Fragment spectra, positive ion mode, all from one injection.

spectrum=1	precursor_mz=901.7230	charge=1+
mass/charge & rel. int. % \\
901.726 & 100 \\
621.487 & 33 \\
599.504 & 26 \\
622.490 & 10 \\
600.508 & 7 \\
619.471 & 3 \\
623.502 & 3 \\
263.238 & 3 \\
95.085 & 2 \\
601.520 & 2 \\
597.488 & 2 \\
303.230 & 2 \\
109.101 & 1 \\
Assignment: Tentative composition C57H98NaO6+. Retention 1606 s.
Peaks: m/z 901.726 C57H98NaO6+ (precursor) | m/z 601.520 C39H69O4+ | m/z 599.504 C39H67O4+ | m/z 597.488 C39H65O4+ | m/z 303.230 C18H32NaO2+ | m/z 263.238 C18H31O+ | m/z 109.101 C8H13+ | m/z 95.085 C7H11+

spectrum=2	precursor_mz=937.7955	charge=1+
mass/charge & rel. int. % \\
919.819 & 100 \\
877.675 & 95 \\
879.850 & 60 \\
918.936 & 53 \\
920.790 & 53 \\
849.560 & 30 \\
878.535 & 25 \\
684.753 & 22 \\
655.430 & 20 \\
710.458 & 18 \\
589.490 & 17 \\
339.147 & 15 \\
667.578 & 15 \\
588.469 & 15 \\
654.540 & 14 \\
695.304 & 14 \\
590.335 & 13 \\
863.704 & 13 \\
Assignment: Tentative composition C59H105N2O6+. This ion alone may not settle the call. Retention 1609 s.

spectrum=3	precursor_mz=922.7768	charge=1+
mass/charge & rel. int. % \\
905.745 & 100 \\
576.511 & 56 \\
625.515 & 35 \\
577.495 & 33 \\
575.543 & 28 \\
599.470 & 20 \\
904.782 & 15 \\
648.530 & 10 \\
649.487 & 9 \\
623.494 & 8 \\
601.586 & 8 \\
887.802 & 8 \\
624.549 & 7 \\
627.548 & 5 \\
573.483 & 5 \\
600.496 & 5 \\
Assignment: Tentative composition C59H102NO6+. The selected precursor is its M+2 isotope peak. Estimated probability 0.80. Retention 1613 s.

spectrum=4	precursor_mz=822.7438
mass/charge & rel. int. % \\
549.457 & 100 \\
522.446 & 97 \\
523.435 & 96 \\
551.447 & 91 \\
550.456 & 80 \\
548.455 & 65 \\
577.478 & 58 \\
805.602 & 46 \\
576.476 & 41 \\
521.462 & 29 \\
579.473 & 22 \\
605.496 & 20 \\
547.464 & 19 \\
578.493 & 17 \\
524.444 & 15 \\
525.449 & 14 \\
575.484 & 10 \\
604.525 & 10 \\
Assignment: Ion formula C51H98NO6+; adduct and structure open. The selected precursor is its M+2 isotope peak. Retention 1625 s.

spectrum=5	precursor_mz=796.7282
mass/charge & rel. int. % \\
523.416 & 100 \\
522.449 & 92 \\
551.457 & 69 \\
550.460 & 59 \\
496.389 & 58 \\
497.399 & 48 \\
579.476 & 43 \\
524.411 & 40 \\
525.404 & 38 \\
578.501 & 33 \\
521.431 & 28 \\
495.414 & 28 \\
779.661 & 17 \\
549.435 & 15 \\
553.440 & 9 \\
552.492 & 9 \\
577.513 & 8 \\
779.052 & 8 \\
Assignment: Tentative composition C49H96NO6+. The selected precursor is its M+2 isotope peak. Retention 1626 s.

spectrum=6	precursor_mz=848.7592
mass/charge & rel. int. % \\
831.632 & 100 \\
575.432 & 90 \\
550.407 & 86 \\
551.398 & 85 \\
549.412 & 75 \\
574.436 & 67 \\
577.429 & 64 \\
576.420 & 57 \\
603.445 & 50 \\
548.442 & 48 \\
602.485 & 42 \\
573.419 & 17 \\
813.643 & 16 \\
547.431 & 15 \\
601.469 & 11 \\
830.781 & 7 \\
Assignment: Tentative composition C53H100NO6+. The selected precursor is its M+2 isotope peak. Retention 1627 s.

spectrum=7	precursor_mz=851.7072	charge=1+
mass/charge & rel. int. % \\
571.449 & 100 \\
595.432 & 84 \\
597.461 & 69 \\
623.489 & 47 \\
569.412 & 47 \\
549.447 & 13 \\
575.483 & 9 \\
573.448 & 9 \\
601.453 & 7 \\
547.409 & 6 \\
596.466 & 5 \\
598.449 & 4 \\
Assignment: Tentative composition C53H96NaO6+. A better scan would help confirm this. Retention 1629 s.

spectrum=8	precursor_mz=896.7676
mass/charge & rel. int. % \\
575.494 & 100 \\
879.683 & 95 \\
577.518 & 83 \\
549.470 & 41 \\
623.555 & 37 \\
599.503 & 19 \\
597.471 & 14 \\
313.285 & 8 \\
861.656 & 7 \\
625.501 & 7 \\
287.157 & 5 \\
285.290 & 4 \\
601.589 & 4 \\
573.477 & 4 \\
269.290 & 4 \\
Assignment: Ion formula C57H102NO6+; adduct and structure open. Retention 1632 s.

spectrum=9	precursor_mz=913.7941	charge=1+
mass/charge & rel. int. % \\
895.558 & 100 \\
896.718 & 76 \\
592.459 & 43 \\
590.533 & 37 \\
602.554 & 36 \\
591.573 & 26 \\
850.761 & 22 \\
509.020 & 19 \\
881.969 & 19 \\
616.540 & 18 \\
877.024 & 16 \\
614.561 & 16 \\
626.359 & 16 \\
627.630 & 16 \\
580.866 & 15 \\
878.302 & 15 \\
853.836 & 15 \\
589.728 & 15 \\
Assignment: Tentative composition C57H105N2O6+. This ion alone may not settle the call. Retention 1634 s.

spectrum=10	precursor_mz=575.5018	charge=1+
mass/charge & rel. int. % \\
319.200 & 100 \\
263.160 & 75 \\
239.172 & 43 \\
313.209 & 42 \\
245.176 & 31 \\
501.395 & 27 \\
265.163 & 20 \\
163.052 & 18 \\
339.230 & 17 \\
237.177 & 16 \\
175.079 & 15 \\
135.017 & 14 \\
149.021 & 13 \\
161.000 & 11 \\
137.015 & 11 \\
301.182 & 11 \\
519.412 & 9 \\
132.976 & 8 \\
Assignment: Ion formula C37H67O4+; adduct and structure open. A better scan would help confirm this. Much of the strong signal is not assigned to this ion. Retention 1634 s.

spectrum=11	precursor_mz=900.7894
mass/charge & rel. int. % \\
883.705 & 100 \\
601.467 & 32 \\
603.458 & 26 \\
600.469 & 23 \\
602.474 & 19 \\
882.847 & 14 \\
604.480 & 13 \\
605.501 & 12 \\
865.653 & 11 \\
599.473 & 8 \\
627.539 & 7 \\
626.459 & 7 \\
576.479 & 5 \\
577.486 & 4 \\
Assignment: Tentative composition C57H104NO6+. The selected precursor is its M+2 isotope peak. Retention 1642 s.

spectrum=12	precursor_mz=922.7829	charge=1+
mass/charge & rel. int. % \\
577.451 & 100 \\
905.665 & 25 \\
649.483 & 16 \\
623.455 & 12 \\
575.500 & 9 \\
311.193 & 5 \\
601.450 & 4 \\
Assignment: Tentative composition C59H104NO6+. Estimated probability 0.85. Retention 1642 s.
Peaks: m/z 623.455 C39H61NO5+• | m/z 577.451 C38H59NO3+•

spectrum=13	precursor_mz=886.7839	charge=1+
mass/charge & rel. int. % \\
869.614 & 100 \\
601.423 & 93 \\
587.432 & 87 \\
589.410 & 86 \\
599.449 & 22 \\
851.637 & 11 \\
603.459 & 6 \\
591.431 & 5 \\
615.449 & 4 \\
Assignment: Tentative composition C56H104NO6+. A better scan would help confirm this. Much of the strong signal is not assigned to this ion. Retention 1644 s.

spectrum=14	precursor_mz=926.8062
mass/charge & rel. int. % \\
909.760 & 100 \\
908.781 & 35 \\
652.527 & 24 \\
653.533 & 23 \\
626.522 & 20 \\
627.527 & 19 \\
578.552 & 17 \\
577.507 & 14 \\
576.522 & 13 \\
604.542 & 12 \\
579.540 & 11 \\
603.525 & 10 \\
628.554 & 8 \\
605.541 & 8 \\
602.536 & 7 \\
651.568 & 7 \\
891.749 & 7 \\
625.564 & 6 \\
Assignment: Ion formula C59H106NO6+; adduct and structure open. The selected precursor is its M+2 isotope peak. Retention 1646 s.

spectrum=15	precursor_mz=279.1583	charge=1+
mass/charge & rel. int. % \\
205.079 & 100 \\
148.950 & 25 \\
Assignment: Ion formula C16H23O4+; adduct and structure open. A better scan would help confirm this. Much of the strong signal is not assigned to this ion. Retention 1649 s.

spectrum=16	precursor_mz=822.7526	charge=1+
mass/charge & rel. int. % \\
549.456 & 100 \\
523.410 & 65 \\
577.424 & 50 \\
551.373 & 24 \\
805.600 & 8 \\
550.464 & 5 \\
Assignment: Ion formula C51H100NO6+; adduct and structure open. A better scan would help confirm this. Much of the strong signal is not assigned to this ion. Retention 1653 s.

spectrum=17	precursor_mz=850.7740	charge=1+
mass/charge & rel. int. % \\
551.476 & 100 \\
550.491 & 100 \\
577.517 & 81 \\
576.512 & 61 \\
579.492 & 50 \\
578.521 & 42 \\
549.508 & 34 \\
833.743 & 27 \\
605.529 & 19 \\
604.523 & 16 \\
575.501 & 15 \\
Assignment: Ion formula C53H102NO6+; adduct and structure open. The selected precursor is its M+2 isotope peak. Retention 1654 s.

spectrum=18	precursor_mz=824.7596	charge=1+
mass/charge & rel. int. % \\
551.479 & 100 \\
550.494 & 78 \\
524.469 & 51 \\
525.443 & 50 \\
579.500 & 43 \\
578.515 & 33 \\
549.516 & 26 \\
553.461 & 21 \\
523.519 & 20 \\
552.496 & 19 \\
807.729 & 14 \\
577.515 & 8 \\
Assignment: Tentative composition C51H100NO6+. The selected precursor is its M+2 isotope peak. Retention 1655 s.

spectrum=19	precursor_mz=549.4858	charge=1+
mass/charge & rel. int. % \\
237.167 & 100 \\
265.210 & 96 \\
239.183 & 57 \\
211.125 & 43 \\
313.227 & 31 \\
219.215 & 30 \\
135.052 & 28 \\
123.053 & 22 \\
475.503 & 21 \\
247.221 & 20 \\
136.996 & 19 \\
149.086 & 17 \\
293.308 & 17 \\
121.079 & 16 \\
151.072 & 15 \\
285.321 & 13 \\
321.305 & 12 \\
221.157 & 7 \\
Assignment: Ion formula C35H65O4+; adduct and structure open. A better scan would help confirm this. Much of the strong signal is not assigned to this ion. Retention 1656 s.

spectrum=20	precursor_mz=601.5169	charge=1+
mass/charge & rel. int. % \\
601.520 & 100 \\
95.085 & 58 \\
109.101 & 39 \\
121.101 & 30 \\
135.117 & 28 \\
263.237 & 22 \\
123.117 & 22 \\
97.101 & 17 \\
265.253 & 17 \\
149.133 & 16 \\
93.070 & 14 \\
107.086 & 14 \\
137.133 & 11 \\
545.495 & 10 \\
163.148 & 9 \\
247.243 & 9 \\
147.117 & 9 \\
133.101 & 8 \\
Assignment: C39H69O4+; most likely C39H70O5 as [M+H-H2O]+. No structure assigned. Estimated probability 0.85. Retention 1658 s.
Peaks: m/z 601.520 C39H69O4+ (precursor) | m/z 545.495 C36H65O3+ (C3H4O lost) | m/z 265.253 C18H33O+ | m/z 263.237 C18H31O+ | m/z 247.243 C18H31+ | m/z 163.148 C12H19+ | m/z 149.133 C11H17+ | m/z 147.117 C11H15+ | m/z 137.133 C10H17+ | m/z 135.117 C10H15+ | m/z 133.101 C10H13+ | m/z 123.117 C9H15+ | m/z 121.101 C9H13+ | m/z 109.101 C8H13+ | m/z 107.086 C8H11+ | m/z 97.101 C7H13+ | m/z 95.085 C7H11+ | m/z 93.070 C7H9+

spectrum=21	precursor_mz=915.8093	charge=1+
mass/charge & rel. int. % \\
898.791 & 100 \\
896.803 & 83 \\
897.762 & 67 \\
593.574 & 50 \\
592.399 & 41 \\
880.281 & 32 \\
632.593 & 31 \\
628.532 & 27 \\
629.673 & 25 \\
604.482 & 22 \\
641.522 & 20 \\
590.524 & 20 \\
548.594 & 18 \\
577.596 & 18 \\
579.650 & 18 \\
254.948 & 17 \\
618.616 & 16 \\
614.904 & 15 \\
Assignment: Ion formula C57H107N2O6+; adduct and structure open. This ion alone may not settle the call. Retention 1658 s.

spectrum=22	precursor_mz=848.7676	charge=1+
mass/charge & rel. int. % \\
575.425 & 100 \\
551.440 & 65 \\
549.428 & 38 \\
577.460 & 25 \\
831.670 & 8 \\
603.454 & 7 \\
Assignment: Ion formula C53H102NO6+; adduct and structure open. A better scan would help confirm this. Much of the strong signal is not assigned to this ion. Retention 1662 s.

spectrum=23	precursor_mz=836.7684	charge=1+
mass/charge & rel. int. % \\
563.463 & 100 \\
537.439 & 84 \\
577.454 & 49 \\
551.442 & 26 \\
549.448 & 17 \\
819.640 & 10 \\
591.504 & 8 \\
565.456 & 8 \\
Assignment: Tentative composition C52H102NO6+. Much of the strong signal is not assigned to this ion. Retention 1671 s.

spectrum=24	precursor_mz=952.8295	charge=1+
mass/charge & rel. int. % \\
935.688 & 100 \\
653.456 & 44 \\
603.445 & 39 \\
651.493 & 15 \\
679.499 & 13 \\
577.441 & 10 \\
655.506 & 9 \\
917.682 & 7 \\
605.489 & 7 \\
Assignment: Tentative composition C61H110NO6+. Much of the strong signal is not assigned to this ion. Retention 1673 s.

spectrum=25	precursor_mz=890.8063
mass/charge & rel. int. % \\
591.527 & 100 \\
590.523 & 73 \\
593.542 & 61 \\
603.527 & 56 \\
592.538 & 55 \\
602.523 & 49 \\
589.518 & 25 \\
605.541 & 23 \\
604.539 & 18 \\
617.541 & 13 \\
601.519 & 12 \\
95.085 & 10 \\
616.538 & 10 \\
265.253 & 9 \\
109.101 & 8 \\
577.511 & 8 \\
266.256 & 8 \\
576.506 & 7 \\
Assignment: Tentative composition C56H106NO6+. The selected precursor is its M+2 isotope peak. Retention 1673 s.

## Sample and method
Mass spectrometer: LTQ Velos ETD
This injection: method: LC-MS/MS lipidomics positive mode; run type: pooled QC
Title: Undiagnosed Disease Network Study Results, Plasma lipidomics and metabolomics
